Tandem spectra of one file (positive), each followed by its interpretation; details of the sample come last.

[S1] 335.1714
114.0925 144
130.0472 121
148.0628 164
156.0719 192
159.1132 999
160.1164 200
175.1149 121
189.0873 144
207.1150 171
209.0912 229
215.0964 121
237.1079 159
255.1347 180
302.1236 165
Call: No confident formula. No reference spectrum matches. RT = 3.4 min

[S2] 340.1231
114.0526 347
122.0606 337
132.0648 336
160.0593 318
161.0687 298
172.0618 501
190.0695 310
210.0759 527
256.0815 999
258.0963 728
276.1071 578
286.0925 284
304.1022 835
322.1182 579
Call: Best ion formula, uncertain: C12H22NO10+. A better scan would help confirm this. (p = 0.85). RT = 3.4 min.
Peak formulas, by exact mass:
  122.0606: C7H8NO+
  132.0648: C5H10NO3+
  160.0593: C6H10NO4+
  172.0618: C7H10NO4+
  190.0695: C7H12NO5+
  210.0759: C10H12NO4+
  256.0815: C11H14NO6+ (loss of CH8O4)
  258.0963: C11H16NO6+ (loss of CH6O4)
  276.1071: C11H18NO7+ (loss of CH2O2 + H2O)
  286.0925: C12H16NO7+ (loss of 3 H2O)
  304.1022: C12H18NO8+ (loss of 2 H2O)

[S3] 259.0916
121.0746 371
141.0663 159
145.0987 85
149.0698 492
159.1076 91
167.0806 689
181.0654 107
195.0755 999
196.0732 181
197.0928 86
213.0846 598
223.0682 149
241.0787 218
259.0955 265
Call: Best ion formula, uncertain: C10H15N2O6+. Likely class: Carboxylic acids and derivatives. (p = 0.63). RT = 3.5 min.
Peak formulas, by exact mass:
  121.0746: C7H9N2+
  141.0663: C6H9N2O2+
  145.0987: C6H13N2O2+
  149.0698: C8H9N2O+
  167.0806: C8H11N2O2+ (loss of C2H4O4)
  195.0755: C9H11N2O3+ (loss of CH2O2 + H2O)
  197.0928: C9H13N2O3+ (loss of CH2O3)
  213.0846: C9H13N2O4+ (loss of CH2O2)
  259.0955: precursor

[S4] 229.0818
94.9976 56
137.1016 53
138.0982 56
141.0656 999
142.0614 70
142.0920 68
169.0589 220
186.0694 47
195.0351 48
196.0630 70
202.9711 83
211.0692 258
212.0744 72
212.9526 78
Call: Best ion formula, uncertain: C9H13N2O5+. (p = 0.59). RT = 3.7 min.
Peak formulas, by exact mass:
  94.9976: CH3O5+
  141.0656: C6H9N2O2+ (loss of C3H4O3)
  169.0589: C7H9N2O3+ (loss of C2H4O2)
  211.0692: C9H11N2O4+ (loss of H2O)

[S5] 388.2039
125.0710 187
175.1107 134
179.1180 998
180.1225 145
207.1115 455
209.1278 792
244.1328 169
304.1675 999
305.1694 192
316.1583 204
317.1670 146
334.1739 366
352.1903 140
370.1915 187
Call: Losses from the precursor: H2O to 370.1915, 3 H2O to 334.1739. No confident formula. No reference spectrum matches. RT = 3.8 min

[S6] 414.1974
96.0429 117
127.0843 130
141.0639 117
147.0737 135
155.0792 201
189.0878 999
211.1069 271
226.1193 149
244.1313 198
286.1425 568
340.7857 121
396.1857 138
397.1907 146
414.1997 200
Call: Losses from the precursor: H2O to 396.1857. No confident formula. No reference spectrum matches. RT = 4.0 min

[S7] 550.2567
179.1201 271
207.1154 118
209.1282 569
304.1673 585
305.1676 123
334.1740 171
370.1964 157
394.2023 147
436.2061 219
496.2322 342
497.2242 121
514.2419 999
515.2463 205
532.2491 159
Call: Losses from the precursor: H2O to 532.2491, C6H12O6 to 370.1964. Ranked ion formulas (unconfirmed): C28H41NO8P+ 0.86; C27H40N3O7S+ 0.13. If right, neutral C28H40NO8P, [M+H]+. Under C28H41NO8P+: fragment formulas: 532.2491 C28H39NO7P+, 497.2242 C25H38O8P+, 334.1740 C15H29NO5P+, 209.1282 C9H22O3P+. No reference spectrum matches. RT = 4.0 min

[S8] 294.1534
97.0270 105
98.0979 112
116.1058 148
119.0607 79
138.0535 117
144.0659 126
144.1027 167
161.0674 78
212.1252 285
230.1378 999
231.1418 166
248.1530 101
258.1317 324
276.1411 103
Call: C12H24NO7+; most likely C12H23NO7 as [M+H]+. No structure assigned. (p = 0.84). RT = 4.2 min.
Peak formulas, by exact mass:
  97.0270: C5H5O2+
  98.0979: C6H12N+
  116.1058: C6H14NO+
  138.0535: C7H8NO2+
  144.0659: C6H10NO3+
  144.1027: C7H14NO2+
  230.1378: C11H20NO4+ (loss of CH2O2 + H2O)
  258.1317: C12H20NO5+ (loss of 2 H2O)
  276.1411: C12H22NO6+ (loss of H2O)

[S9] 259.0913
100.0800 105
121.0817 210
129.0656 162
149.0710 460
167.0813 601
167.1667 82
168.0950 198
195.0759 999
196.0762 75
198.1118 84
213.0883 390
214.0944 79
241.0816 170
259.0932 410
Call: C10H15N2O6+; most likely C10H14N2O6 as [M+H]+. No structure assigned. Likely class: Carboxylic acids and derivatives. (p = 0.81). RT = 4.3 min.
Peak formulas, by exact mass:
  129.0656: C5H9N2O2+
  149.0710: C8H9N2O+
  167.0813: C8H11N2O2+ (loss of C2H4O4)
  195.0759: C9H11N2O3+ (loss of CH2O2 + H2O)
  213.0883: C9H13N2O4+ (loss of CH2O2)
  241.0816: C10H13N2O5+ (loss of H2O)
  259.0932: precursor

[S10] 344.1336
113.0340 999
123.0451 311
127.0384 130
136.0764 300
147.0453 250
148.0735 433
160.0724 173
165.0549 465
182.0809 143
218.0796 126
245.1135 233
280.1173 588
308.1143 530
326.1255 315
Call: Ion formula C15H22NO8+; adduct and structure open. Likely class: Carboxylic acids and derivatives. (p = 1.00). RT = 4.3 min.
Peak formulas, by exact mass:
  123.0451: C7H7O2+
  127.0384: C6H7O3+
  136.0764: C8H10NO+
  147.0453: C9H7O2+
  165.0549: C9H9O3+
  182.0809: C9H12NO3+
  218.0796: C12H12NO3+
  280.1173: C14H18NO5+ (loss of CH2O2 + H2O)
  308.1143: C15H18NO6+ (loss of 2 H2O)
  326.1255: C15H20NO7+ (loss of H2O)

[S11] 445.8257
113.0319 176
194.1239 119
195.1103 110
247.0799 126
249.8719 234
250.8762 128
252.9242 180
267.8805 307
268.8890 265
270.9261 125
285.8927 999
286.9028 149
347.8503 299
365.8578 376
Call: Losses from the precursor: HPO3 to 365.8578, H3PO4 to 347.8503. No confident formula. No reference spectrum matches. RT = 4.4 min

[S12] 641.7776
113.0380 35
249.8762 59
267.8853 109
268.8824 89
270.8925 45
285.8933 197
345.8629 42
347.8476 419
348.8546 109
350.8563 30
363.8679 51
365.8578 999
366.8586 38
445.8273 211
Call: Reads as inorganic or metal-containing ion. (p = 0.80). RT = 4.4 min

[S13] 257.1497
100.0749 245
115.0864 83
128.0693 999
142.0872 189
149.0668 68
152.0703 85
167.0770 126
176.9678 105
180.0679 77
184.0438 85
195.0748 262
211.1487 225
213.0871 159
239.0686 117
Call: Best ion formula, uncertain: C12H21N2O4+. (p = 0.61). RT = 4.5 min.
Peak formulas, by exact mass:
  100.0749: C5H10NO+
  115.0864: C5H11N2O+
  128.0693: C6H10NO2+
  142.0872: C7H12NO2+
  152.0703: C8H10NO2+
  195.0748: C9H11N2O3+ (loss of C3H10O)
  213.0871: C9H13N2O4+ (loss of C3H8)

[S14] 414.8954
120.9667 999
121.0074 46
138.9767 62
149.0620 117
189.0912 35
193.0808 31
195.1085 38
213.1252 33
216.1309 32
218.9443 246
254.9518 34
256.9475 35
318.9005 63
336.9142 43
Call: Reads as inorganic or metal-containing ion. A better scan would help confirm this. (p = 0.57). RT = 4.8 min

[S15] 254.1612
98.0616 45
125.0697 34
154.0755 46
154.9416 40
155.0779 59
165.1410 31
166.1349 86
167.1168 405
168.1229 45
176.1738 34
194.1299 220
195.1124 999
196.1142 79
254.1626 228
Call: [M+H]+ of C11H19N5O2; a weak lead is Verpacamide A, NC(N)=NCCCC1NC(=O)C2CCCN2C1=O or something close to it. Likely class: Carboxylic acids and derivatives. (p = 0.51). RT = 4.8 min.
Peak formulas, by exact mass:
  98.0616: C5H8NO+
  166.1349: C9H16N3+ (loss of C2H4N2O2)
  167.1168: C9H15N2O+ (loss of C2H5N3O)
  194.1299: C10H16N3O+ (loss of CH4N2O)
  195.1124: C10H15N2O2+ (loss of CH5N3)
  254.1626: precursor
Chance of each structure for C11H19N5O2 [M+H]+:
  38% Verpacamide A, NC(N)=NCCCC1NC(=O)C2CCCN2C1=O
  62% none of these

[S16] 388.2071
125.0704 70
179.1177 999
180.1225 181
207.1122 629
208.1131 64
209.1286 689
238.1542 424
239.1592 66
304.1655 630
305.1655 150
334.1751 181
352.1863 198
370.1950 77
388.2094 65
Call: Losses from the precursor: 2 H2O to 352.1863, 3 H2O to 334.1751. Ranked ion formulas (unconfirmed): C17H30N3O7+ 0.48. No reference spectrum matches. RT = 4.9 min

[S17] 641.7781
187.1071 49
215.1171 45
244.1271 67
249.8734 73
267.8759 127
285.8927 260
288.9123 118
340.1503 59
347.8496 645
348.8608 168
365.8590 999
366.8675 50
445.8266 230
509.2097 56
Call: Reads as inorganic or metal-containing ion. (p = 0.80). RT = 4.9 min

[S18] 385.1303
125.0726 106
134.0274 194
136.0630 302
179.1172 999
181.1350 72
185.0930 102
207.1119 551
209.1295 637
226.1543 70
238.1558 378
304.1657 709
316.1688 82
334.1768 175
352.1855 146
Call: [M+H]+ of C14H20N6O5S, probably S-adenosylhomocysteine, Nc1ncnc2c1ncn2C1OC(CSCCC(N)C(=O)O)C(O)C1O. (p = 0.72). RT = 5.0 min.
Peak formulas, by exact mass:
  125.0726: C6H9N2O+
  134.0274: C4H8NO2S+
  179.1172: C10H15N2O+
  181.1350: C10H17N2O+
  185.0930: C8H13N2O3+
  207.1119: C11H15N2O2+
  226.1543: C11H20N3O2+
  238.1558: C12H20N3O2+
Chance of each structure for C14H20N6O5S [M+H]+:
  72% S-adenosylhomocysteine, Nc1ncnc2c1ncn2C1OC(CSCCC(N)C(=O)O)C(O)C1O
  28% none of these

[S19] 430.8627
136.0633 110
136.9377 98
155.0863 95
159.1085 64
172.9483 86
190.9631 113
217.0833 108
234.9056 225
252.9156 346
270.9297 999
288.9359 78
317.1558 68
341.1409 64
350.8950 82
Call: Reads as inorganic or metal-containing ion. A better scan would help confirm this. (p = 0.68). RT = 5.1 min

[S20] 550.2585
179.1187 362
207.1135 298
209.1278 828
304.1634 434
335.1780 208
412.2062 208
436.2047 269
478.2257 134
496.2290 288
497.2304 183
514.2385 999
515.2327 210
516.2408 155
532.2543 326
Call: Losses from the precursor: 2 H2O to 514.2385, 3 H2O to 496.2290. No confident formula. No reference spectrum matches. RT = 5.1 min

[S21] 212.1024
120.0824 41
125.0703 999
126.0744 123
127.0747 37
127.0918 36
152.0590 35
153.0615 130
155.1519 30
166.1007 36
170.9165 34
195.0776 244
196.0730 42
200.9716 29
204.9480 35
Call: C9H14N3O3+; most likely C9H13N3O3 as [M+H]+. No structure assigned. Likely class: Carboxylic acids and derivatives. (p = 0.89). RT = 5.2 min.
Peak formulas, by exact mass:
  120.0824: C8H10N+ (loss of CH4N2O3)
  125.0703: C6H9N2O+ (loss of C3H5NO2)
  195.0776: C9H11N2O3+ (loss of NH3)
  196.0730: C8H10N3O3+ (loss of CH4)
Chance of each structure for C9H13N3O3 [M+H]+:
  6% NC(=O)CC1NC(=O)C2CCCN2C1=O (in silico)
  4% 2-amino-3-(4,6-dimethyl-2-oxopyrimidin-1-yl)propanoic acid, Cc1cc(C)n(CC(N)C(=O)O)c(=O)n1
  90% none of these

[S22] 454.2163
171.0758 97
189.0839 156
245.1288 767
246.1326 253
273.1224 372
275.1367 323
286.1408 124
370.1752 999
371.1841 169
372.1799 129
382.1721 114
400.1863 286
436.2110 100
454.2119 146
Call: Losses from the precursor: 3 H2O to 400.1863. Ranked ion formulas (unconfirmed): C25H32N3O3S+ 0.20. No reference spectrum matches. RT = 5.3 min

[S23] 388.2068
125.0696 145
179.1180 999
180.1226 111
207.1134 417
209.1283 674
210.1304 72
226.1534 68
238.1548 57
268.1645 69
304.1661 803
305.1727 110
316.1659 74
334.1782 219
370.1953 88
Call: Ranked ion formulas (unconfirmed): C17H30N3O7+ 0.43. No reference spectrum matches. RT = 5.4 min

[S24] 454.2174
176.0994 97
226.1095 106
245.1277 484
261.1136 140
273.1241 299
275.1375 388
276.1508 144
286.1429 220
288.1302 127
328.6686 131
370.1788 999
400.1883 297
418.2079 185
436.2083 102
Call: Losses from the precursor: H2O to 436.2083, 3 H2O to 400.1883. Ranked ion formulas (unconfirmed): C25H32N3O3S+ 0.39. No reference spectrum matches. RT = 5.8 min

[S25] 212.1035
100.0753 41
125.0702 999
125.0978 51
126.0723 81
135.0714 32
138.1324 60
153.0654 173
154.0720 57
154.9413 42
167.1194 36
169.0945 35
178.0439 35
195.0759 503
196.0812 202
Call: C9H14N3O3+; most likely C9H13N3O3 as [M+H]+. No structure assigned. Likely class: Carboxylic acids and derivatives. (p = 0.89). RT = 6.0 min.
Peak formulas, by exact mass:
  100.0753: C5H10NO+
  125.0702: C6H9N2O+ (loss of C3H5NO2)
  125.0978: C8H13O+ (loss of CHN3O2)
  153.0654: C7H9N2O2+ (loss of C2H5NO)
  195.0759: C9H11N2O3+ (loss of NH3)
Chance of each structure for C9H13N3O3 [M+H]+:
  6% NC(=O)CC1NC(=O)C2CCCN2C1=O (in silico)
  4% 2-amino-3-(4,6-dimethyl-2-oxopyrimidin-1-yl)propanoic acid, Cc1cc(C)n(CC(N)C(=O)O)c(=O)n1
  90% none of these

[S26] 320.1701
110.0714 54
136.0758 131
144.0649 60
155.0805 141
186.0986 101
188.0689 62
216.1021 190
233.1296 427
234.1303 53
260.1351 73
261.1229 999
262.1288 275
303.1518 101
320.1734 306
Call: [M+H]+ of C15H21N5O3; a weak lead is N=C(N)NCCCC1NC(=O)C(Cc2ccc(O)cc2)NC1=O or something close to it. (p = 0.64). RT = 6.2 min.
Peak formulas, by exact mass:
  110.0714: C5H8N3+
  136.0758: C8H10NO+
  144.0649: C6H10NO3+
  155.0805: C7H11N2O2+
  186.0986: C6H12N5O2+
  216.1021: C13H14NO2+
  233.1296: C13H17N2O2+ (loss of C2H5N3O)
  261.1229: C14H17N2O3+ (loss of CH5N3)
  320.1734: precursor
Chance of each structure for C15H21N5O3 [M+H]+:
  64% N=C(N)NCCCC1NC(=O)C(Cc2ccc(O)cc2)NC1=O
  36% none of these

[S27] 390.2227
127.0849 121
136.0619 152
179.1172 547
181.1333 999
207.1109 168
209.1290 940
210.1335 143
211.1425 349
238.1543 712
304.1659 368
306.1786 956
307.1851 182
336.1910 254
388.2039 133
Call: Losses from the precursor: 3 H2O to 336.1910. Ranked ion formulas (unconfirmed): C17H32N3O7+ 0.51. If right, neutral C17H31N3O7, [M+H]+. Under C17H32N3O7+: peaks explained: 336.1910 C17H26N3O4+, 307.1851 C13H27N2O6+, 304.1659 C16H22N3O3+, 238.1543 C12H20N3O2+, 211.1425 C11H19N2O2+, 209.1290 C11H17N2O2+, 207.1109 C11H15N2O2+, 181.1333 C10H17N2O+, 179.1172 C10H15N2O+, 136.0619 C4H10NO4+, 127.0849 C6H11N2O+. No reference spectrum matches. RT = 6.5 min

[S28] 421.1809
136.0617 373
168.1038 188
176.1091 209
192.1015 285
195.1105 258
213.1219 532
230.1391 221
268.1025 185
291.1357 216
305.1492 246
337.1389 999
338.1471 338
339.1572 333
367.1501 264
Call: Losses from the precursor: 3 H2O to 367.1501. No confident formula. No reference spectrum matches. RT = 6.6 min

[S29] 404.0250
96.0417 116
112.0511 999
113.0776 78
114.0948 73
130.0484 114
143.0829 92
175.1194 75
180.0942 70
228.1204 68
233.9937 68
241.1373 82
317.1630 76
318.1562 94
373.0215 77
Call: [M+H]+ of C9H15N3O11P2; best candidate, uncertain: Cytidine 5'-diphosphate, N=c1ccn(C2OC(COP(=O)(O)OP(=O)(O)O)C(O)C2O)c(O)n1. (p = 0.57). RT = 6.6 min.
Peak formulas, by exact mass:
  130.0484: C5H8NO3+
  143.0829: C6H11N2O2+
Chance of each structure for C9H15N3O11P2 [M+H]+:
  57% Cytidine 5'-diphosphate, N=c1ccn(C2OC(COP(=O)(O)OP(=O)(O)O)C(O)C2O)c(O)n1
  43% none of these

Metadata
Organism listed for the study: Colostethus panamansis
Mass spectrometer: maXis
Setting: dorsal skin
Medium: R2A broth
Extract: ethyl acetate
Study: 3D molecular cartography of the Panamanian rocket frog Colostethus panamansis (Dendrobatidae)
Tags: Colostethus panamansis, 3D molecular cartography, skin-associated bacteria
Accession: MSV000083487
